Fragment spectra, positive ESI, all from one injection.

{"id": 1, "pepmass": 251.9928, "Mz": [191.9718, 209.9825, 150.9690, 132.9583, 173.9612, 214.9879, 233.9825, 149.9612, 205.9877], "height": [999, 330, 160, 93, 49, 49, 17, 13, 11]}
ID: Reads as inorganic or metal-containing ion.

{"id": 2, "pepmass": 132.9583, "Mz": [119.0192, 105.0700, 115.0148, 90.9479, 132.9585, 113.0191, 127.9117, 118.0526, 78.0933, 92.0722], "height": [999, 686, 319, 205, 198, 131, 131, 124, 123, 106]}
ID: Mass differences fit C2H2O to 90.9479.

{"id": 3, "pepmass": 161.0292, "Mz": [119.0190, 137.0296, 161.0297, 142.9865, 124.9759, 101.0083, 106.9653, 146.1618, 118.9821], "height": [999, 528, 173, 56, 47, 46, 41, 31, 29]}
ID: Probably not a sample metabolite as such: magnesium adduct ion, MgC4H9O5+.

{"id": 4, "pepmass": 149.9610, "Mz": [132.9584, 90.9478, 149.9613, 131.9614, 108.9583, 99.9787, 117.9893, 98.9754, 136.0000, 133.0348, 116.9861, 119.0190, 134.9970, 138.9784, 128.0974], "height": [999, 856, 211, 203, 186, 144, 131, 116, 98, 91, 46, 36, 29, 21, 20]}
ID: Reads as inorganic or metal-containing ion.

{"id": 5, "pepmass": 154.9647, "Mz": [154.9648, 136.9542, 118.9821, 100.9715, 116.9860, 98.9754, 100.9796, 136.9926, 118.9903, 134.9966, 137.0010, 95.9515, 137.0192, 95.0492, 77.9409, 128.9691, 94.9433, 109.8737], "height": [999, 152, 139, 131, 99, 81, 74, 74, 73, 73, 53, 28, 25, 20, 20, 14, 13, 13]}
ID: Reads as inorganic or metal-containing ion.

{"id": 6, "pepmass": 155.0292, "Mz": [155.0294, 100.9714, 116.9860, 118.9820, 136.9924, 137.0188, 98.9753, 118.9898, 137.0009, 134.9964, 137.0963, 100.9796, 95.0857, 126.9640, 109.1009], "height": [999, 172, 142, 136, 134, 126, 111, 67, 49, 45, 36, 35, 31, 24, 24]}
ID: Mass differences fit H2O to 137.0188.

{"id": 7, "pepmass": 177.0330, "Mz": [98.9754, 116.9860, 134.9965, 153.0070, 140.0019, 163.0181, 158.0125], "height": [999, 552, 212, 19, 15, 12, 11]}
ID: Probably not a sample metabolite as such: calcium adduct ion, CaC7H9N2O+.

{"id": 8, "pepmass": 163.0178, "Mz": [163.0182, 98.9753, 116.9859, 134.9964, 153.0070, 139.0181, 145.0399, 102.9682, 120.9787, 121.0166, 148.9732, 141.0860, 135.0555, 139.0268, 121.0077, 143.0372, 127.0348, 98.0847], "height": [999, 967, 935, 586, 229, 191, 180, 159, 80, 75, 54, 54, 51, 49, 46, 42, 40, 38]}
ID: Probably not a sample metabolite as such: calcium adduct ion, CaC6H7N2O+.
